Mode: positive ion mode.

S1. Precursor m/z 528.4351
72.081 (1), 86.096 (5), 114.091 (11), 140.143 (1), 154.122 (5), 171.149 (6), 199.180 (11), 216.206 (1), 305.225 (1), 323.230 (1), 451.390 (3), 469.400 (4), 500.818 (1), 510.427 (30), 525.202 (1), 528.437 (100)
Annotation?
Likely formula C29H57N3O5 ([M+H]+, ion C29H58N3O5+). It comes off at 264 s.
Annotated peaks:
  86.096: C5H12N+
  114.091: C6H12NO+
  154.122: C9H16NO+
  171.149: C9H19N2O+
  199.180: C11H23N2O+
  216.206: C11H26N3O+
  451.390: C27H51N2O3+
  469.400: C27H53N2O4+
  510.427: C29H56N3O4+
  528.437: C29H58N3O5+ precursor

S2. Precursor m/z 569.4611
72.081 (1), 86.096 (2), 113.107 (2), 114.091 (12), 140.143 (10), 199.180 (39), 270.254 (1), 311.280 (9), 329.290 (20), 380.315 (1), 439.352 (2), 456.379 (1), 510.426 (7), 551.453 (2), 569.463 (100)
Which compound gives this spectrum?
Likely formula C31H60N4O5 ([M+H]+, ion C31H61N4O5+). Class: Fatty Acyls. It comes off at 266 s.
Annotated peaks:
  86.096: C5H12N+
  113.107: C6H13N2+
  114.091: C6H12NO+
  140.143: C9H18N+
  199.180: C11H23N2O+
  311.280: C17H35N4O+
  329.290: C17H37N4O2+
  439.352: C25H47N2O4+
  510.426: C29H56N3O4+
  551.453: C31H59N4O4+
  569.463: C31H61N4O5+ precursor

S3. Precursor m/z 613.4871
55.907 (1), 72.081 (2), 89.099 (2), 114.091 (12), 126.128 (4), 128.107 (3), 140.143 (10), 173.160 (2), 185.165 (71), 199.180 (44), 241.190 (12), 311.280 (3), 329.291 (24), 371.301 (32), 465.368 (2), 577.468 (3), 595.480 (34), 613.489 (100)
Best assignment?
Best ion formula, uncertain: C33H65N4O6+. It comes off at 268 s.
Annotated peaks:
  114.091: C6H12NO+
  126.128: C8H16N+
  140.143: C9H18N+
  185.165: C10H21N2O+
  199.180: C11H23N2O+
  311.280: C17H35N4O+
  329.291: C17H37N4O2+
  371.301: C19H39N4O3+
  595.480: C33H63N4O5+
  613.489: C33H65N4O6+ precursor

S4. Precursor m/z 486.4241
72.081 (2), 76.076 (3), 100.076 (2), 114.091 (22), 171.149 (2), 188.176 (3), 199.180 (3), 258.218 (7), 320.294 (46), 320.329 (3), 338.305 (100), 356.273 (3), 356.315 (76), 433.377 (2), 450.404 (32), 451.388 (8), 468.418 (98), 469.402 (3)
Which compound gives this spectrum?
Precursor loses 2 H2O to 450.404. Fragments with one fitting formula: 114.091 C6H12NO+. It comes off at 273 s.

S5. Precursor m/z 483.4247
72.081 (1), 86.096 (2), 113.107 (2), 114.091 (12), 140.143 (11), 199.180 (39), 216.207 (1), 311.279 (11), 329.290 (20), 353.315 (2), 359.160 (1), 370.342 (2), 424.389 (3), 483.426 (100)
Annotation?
Best ion formula, uncertain: C27H55N4O3+. It comes off at 280 s.
Annotated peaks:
  86.096: C5H12N+
  113.107: C6H13N2+
  114.091: C6H12NO+
  140.143: C9H18N+
  199.180: C11H23N2O+
  311.279: C17H35N4O+
  329.290: C17H37N4O2+
  353.315: C21H41N2O2+
  370.342: C21H44N3O2+
  424.389: C25H50N3O2+
  483.426: C27H55N4O3+ precursor

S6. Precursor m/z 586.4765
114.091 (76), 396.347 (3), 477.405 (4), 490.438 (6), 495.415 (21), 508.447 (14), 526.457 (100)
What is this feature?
Best ion formula, uncertain: C32H64N3O6+. It comes off at 293 s.
Annotated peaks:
  114.091: C6H12NO+
  477.405: C29H53N2O3+
  495.415: C29H55N2O4+
  508.447: C30H58N3O3+
  526.457: C30H60N3O4+

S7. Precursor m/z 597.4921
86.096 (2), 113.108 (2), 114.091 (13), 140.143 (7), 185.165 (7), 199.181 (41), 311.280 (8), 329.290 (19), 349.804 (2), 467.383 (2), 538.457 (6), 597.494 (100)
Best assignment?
Fragments with one fitting formula: 140.143 C9H18N+, 114.091 C6H12NO+. Candidate ion formulas, none certain: C33H65N4O5+ (score 0.27, explains 96%). It comes off at 293 s.

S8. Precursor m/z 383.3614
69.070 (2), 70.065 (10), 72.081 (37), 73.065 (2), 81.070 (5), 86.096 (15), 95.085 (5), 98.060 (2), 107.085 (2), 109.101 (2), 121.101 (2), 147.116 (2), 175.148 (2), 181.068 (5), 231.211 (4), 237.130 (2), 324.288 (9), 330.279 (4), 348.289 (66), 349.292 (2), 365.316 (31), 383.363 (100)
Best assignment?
Fragments with one fitting formula: 95.085 C7H11+, 86.096 C5H12N+, 81.070 C6H9+, 72.081 C4H10N+, 70.065 C4H8N+. It comes off at 294 s.

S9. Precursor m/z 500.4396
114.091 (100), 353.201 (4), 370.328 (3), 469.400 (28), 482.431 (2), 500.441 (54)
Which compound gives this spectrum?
Precursor loses CH5N to 469.400. Fragments with one fitting formula: 114.091 C6H12NO+. Candidate ion formulas, none certain: C28H58N3O4+ (score 0.30, explains 66%). It comes off at 305 s.

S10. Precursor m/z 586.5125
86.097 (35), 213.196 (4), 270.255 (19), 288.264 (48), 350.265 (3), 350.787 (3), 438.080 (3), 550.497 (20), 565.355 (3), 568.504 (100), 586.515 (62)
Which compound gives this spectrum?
Precursor loses H2O to 568.504. Candidate ion formulas, none certain: C33H68N3O5+ (score 0.61, explains 76%). If right, neutral C33H67N3O5, [M+H]+. Assuming C33H68N3O5+: assigned ions: 568.504 C33H66N3O4+, 288.264 C15H34N3O2+, 270.255 C15H32N3O+, 86.097 C5H12N+. It comes off at 305 s.

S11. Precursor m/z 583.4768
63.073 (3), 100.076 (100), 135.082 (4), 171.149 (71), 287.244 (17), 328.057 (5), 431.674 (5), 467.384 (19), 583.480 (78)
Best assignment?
Best ion formula, uncertain: C32H63N4O5+. This ion alone may not settle the call. It comes off at 312 s.
Annotated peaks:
  100.076: C5H10NO+
  171.149: C9H19N2O+
  287.244: C14H31N4O2+
  467.384: C27H51N2O4+
  583.480: C32H63N4O5+ precursor

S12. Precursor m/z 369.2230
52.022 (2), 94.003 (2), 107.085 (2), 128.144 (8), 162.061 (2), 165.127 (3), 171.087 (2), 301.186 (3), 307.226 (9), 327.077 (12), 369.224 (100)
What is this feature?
Fragments with one fitting formula: 171.087 C6H11N4O2+, 128.144 C8H18N+, 107.085 C8H11+. It comes off at 315 s.

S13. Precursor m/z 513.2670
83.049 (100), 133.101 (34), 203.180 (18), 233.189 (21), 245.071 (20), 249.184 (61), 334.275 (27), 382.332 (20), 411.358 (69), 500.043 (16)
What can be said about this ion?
Best ion formula, uncertain: C26H41O10+. It comes off at 332 s.
Annotated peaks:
  83.049: C5H7O+
  133.101: C10H13+
  203.180: C15H23+
  233.189: C16H25O+
  249.184: C16H25O2+
Possible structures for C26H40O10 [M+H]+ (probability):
  C=CC(C)(CC=CC(C)(C)OO)OC1OC(CO)C(OC(=O)C(C)=CC)C(OC(=O)C(C)=CC)C1O, p=0.12
  something else, p=0.88

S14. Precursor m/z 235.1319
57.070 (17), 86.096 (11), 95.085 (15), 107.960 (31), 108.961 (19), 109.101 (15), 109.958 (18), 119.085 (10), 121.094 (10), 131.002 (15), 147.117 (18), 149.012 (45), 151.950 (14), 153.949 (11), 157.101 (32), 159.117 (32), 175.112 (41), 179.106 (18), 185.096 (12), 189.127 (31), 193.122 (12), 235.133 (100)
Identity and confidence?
Precursor loses C2H2O to 193.122, CH2O2 to 189.127, C2H4O2 to 175.112. Fragments with one fitting formula: 159.117 C12H15+, 157.101 C12H13+, 147.117 C11H15+, 119.085 C9H11+, 109.101 C8H13+, 95.085 C7H11+, 86.096 C5H12N+, 57.070 C4H9+. It comes off at 387 s.

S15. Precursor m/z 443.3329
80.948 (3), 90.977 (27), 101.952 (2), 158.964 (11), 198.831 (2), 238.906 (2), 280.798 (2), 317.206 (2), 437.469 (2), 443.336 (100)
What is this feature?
Best ion formula, uncertain: C23H48NaO6+. This ion alone may not settle the call. It comes off at 491 s.

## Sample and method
Sample origin: Elephas maximus
Acquired on: Q Exactive
Study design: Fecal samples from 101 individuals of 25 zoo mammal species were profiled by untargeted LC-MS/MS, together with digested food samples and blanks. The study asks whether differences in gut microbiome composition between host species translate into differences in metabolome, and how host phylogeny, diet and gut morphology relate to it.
Extract: 50% methanol
Method: LC-MS/MS, Q Exactive, DDA
Material: feces
Project: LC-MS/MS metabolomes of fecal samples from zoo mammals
